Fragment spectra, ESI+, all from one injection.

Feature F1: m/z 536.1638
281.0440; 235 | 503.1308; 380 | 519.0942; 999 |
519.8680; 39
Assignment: Likely siloxane background ion. A better scan would help confirm this. (p = 0.93). Observed at 2172 s.

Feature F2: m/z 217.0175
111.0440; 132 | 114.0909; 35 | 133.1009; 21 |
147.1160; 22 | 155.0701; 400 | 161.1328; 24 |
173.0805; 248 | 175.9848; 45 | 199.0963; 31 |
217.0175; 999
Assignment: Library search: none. No confident formula. Small ions: 111.0440 C6H7O2+. Observed at 2172 s.

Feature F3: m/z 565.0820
335.2313; 68 | 371.0800; 999 "C12H19O13+" | 446.1667; 98 |
505.4005; 88 | 509.3083; 432 | 520.4511; 60 |
522.4336; 53 | 546.5711; 123 | 547.4094; 347 |
548.4186; 59
Assignment: [M+H]+ of C16H26N2O16P2; a weak lead is dTDP-D-glucose, Cc1cn(C2CC(O)C(COP(=O)(O)OP(=O)(O)OC3OC(CO)C(O)C(O)C3O)O2)c(=O)[nH]c1=O or something close to it. (p = 0.58). Observed at 2175 s.
Ranked candidates for C16H26N2O16P2 [M+H]+: dTDP-D-glucose, Cc1cn(C2CC(O)C(COP(=O)(O)OP(=O)(O)OC3OC(CO)C(O)C(O)C3O)O2)c(=O)[nH]c1=O (58%) | not listed (42%)

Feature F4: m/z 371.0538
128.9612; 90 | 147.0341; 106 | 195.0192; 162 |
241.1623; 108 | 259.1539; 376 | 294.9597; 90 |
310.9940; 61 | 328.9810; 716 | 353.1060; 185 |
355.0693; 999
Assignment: Likely metal adduct ion. A better scan would help confirm this. (p = 0.76). Observed at 2178 s.

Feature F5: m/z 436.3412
98.9841; 525 | 100.1121; 999 | 149.0233; 359 "C8H5O3+" |
152.9203; 51 | 190.9727; 46 | 210.9496; 94 |
213.9050; 42 | 251.0438; 107 | 264.2671; 120 |
324.2314; 289
Assignment: Best ion formula, uncertain: C26H46NO4+. Another ion of the same compound would help confirm this. (p = 0.65). Observed at 2178 s.

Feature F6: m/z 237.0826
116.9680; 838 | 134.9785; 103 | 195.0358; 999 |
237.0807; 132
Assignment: Reads as calcium adduct ion (CaC8H21O3S+). (p = 0.93). Observed at 2185 s.

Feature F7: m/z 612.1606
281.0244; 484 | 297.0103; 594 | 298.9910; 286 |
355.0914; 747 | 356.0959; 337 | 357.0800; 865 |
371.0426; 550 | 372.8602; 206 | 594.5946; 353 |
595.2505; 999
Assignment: Likely siloxane background ion. A better scan would help confirm this. (p = 0.93). Observed at 2187 s.

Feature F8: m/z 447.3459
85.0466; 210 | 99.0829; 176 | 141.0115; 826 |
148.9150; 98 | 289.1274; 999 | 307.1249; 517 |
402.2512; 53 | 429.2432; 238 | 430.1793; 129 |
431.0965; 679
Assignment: Best ion formula, uncertain: C28H47O4+. Another ion of the same compound would help confirm this. Some main peaks are unassigned, so the spectrum may be mixed. Observed at 2198 s.

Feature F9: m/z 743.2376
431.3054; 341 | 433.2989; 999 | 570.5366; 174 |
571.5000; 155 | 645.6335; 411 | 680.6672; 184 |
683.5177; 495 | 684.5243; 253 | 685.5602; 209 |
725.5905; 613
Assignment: Best ion formula, uncertain: C33H43O19+. A better scan would help confirm this. Some main peaks are unassigned, so the spectrum may be mixed. Observed at 2207 s.

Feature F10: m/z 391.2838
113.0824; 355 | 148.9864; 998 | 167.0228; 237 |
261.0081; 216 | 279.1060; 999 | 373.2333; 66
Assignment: Best ion formula, uncertain: C24H39O4+. A better scan would help confirm this. Some main peaks are unassigned, so the spectrum may be mixed. Observed at 2236 s.

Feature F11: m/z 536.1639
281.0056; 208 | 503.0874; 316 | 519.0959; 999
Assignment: Likely siloxane background ion. A better scan would help confirm this. (p = 0.93). Observed at 2240 s.

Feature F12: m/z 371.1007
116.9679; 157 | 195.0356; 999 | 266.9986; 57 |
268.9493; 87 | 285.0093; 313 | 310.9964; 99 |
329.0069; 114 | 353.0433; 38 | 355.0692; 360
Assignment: Likely siloxane background ion. A better scan would help confirm this. (p = 0.93). Observed at 2243 s.

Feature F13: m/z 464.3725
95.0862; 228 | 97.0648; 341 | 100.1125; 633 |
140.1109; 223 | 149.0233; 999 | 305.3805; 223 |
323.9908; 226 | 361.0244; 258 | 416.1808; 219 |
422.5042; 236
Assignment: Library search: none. No confident formula. Small ions: 100.1125 C6H14N+, 97.0648 C6H9O+, 95.0862 C7H11+. Observed at 2245 s.

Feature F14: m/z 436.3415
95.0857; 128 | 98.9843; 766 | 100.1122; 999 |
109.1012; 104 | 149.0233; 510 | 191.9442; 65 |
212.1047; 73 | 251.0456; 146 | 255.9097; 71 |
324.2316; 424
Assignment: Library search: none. No confident formula. Small ions: 109.1012 C8H13+, 100.1122 C6H14N+, 95.0857 C7H11+. Observed at 2248 s.

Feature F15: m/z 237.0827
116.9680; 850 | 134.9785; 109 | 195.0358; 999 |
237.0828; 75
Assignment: Reads as calcium adduct ion (CaC8H21O3S+). (p = 0.93). Observed at 2252 s.

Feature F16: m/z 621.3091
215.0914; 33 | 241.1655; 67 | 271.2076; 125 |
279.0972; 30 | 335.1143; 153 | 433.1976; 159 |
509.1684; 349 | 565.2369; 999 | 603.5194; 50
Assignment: Composition C33H51O7P2+; not identified further. A better scan would help confirm this. Some main peaks are unassigned, so the spectrum may be mixed. Observed at 2261 s.

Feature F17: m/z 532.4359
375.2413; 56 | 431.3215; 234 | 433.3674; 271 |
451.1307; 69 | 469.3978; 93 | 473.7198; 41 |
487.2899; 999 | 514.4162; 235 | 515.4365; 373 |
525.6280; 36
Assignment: Best ion formula, uncertain: C33H58NO4+. A better scan would help confirm this. Some main peaks are unassigned, so the spectrum may be mixed. Observed at 2267 s.

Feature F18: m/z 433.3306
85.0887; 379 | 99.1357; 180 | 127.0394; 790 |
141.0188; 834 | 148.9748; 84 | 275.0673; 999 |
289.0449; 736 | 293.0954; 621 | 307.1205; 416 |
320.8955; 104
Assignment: Best ion formula, uncertain: C27H45O4+. Another ion of the same compound would help confirm this. Some main peaks are unassigned, so the spectrum may be mixed. Observed at 2270 s.

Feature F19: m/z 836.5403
95.0854; 141 "C7H11+" | 109.1010; 110 "C8H13+" | 120.9661; 101 |
131.0852; 108 "C10H11+" | 184.0732; 236 "C5H15NO4P+" | 207.9975; 570 |
341.3046; 218 "C21H41O3+" | 651.5327; 999 | 748.4911; 191 "C42H71NO8P+ (loss of C4H8O2)" |
749.4988; 119
Assignment: Composition C46H79NO10P+; not identified further. Class: Glycerophospholipids. (p = 1.00). Observed at 2293 s.

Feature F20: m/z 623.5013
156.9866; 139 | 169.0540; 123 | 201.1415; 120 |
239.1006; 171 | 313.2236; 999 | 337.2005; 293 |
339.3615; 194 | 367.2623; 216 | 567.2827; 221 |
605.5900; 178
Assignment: Composition C41H67O4+; not identified further. A better scan would help confirm this. Some main peaks are unassigned, so the spectrum may be mixed. Observed at 2296 s.

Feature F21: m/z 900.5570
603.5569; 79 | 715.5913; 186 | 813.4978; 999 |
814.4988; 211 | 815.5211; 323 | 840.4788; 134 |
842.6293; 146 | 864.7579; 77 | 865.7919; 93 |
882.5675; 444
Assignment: Best ion formula, uncertain: C47H83NO13P+. Another ion of the same compound would help confirm this. Observed at 2297 s.

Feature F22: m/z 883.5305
311.2749; 48 | 313.3528; 81 | 367.2562; 101 |
623.5620; 999 "C39H75O5+" | 641.7122; 35 | 698.6534; 67 |
796.7025; 108 | 797.5018; 33 | 823.6705; 34 |
865.5681; 73
Assignment: Probably PI 38:6, C47H79O13P, as [M+H]+. A better scan would help confirm this. (p = 0.90). Observed at 2300 s.

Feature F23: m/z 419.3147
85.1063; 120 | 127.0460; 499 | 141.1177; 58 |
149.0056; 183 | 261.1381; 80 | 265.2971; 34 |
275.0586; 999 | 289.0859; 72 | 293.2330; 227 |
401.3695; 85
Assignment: Best ion formula, uncertain: C26H43O4+. A better scan would help confirm this. Some main peaks are unassigned, so the spectrum may be mixed. Observed at 2307 s.

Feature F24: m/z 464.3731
97.0648; 687 "C6H9O+" | 99.0436; 350 "C5H7O2+" | 100.1120; 999 "C6H14N+" |
123.0807; 647 "C8H11O+" | 149.0231; 494 "C8H5O3+" | 171.1373; 499 "C10H19O2+" |
179.8159; 283 | 193.1296; 314 | 410.4014; 277 |
464.3772; 519 "C28H50NO4+ (precursor)"
Assignment: Best ion formula, uncertain: C28H50NO4+. (p = 0.76). Observed at 2315 s.

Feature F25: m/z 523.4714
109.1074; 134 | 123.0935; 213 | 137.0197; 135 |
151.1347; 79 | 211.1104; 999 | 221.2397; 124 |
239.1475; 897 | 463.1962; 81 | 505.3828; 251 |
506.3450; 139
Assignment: Composition C33H63O4+; not identified further. A better scan would help confirm this. Observed at 2318 s.

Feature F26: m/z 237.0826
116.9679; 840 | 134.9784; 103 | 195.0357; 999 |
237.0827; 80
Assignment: Reads as calcium adduct ion (CaC8H21O3S+). (p = 0.93). Observed at 2319 s.

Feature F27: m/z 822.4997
325.1143; 68 "C16H18N2NaO4+" | 368.1266; 281 | 382.1188; 103 |
386.1729; 180 "C23H25NNaO3+" | 586.3723; 999 | 587.3779; 178 |
604.3630; 460 | 605.3828; 68 | 766.5031; 358 "C47H69NNaO6+ (loss of CN2O)" |
804.6113; 173
Assignment: Likely formula C48H69N3O7 ([M+Na]+, ion C48H69N3NaO7+). A better scan would help confirm this. (p = 0.83). Observed at 2325 s.
Ranked candidates for C48H69N3O7 [M+Na]+: CC(C)(C)c1cc(Cn2c(=O)n(Cc3cc(C(C)(C)C)c(O)c(C(C)(C)C)c3)c(=O)n(Cc3cc(C(C)(C)C)c(O)c(C(C)(C)CO)c3)c2=O)cc(C(C)(C)C)c1O (in silico) (5%) | CC(C)(C)c1cc(Cn2c(=O)n(Cc3cc(C(C)(C)C)c(O)c(C(C)(C)C)c3)c(=O)n(C(O)c3cc(C(C)(C)C)c(O)c(C(C)(C)C)c3)c2=O)cc(C(C)(C)C)c1O (in silico) (3%) | CC(C)(C)c1cc(Cn2c(=O)n(Cc3cc(C(C)(C)C)c(O)c(C(C)(C)C)c3)c(=O)n(Cc3cc(C(C)(C)C)c(O)c(C(C)(C)C)c3O)c2=O)cc(C(C)(C)C)c1O (in silico) (3%) | not listed (89%)

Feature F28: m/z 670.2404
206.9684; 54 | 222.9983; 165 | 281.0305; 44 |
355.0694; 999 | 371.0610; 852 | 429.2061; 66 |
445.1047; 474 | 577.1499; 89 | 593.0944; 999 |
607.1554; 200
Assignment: Likely siloxane background ion. A better scan would help confirm this. (p = 0.93). Observed at 2328 s.

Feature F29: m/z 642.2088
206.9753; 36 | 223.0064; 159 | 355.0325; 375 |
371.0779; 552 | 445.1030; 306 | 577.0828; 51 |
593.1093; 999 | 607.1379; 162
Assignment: Likely siloxane background ion. A better scan would help confirm this. (p = 0.93). Observed at 2329 s.

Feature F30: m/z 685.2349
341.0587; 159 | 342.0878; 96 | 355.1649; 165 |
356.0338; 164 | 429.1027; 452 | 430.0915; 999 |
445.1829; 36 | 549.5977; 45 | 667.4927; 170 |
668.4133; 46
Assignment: Likely siloxane background ion. A better scan would help confirm this. (p = 0.82). Observed at 2334 s.

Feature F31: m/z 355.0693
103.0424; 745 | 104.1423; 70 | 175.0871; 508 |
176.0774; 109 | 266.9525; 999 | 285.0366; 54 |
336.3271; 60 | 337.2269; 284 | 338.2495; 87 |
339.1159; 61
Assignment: Likely siloxane background ion. A better scan would help confirm this. (p = 0.93). Observed at 2342 s.

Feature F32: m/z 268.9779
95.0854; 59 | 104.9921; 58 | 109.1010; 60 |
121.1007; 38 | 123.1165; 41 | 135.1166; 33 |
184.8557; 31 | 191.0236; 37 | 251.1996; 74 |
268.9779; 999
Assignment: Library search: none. No confident formula. Observed at 2344 s.

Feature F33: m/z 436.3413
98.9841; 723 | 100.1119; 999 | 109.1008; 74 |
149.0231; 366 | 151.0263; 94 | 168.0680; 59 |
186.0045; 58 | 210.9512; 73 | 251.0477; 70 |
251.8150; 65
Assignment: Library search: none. No confident formula. Small ions: 109.1008 C8H13+, 100.1119 C6H14N+. Observed at 2350 s.

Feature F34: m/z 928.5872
286.9045; 318 | 287.9180; 45 | 623.5106; 999 "C34H71O9+" |
664.6400; 33 | 883.3589; 47
Assignment: Best ion formula, uncertain: C49H87NO13P+. A better scan would help confirm this. (p = 0.70). Observed at 2353 s.

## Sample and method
Sample origin: Mus musculus
Mass spectrometer: LTQ Orbitrap Velos Pro
Method: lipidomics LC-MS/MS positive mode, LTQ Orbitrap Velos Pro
Material: lung
Time: 2 days
Project: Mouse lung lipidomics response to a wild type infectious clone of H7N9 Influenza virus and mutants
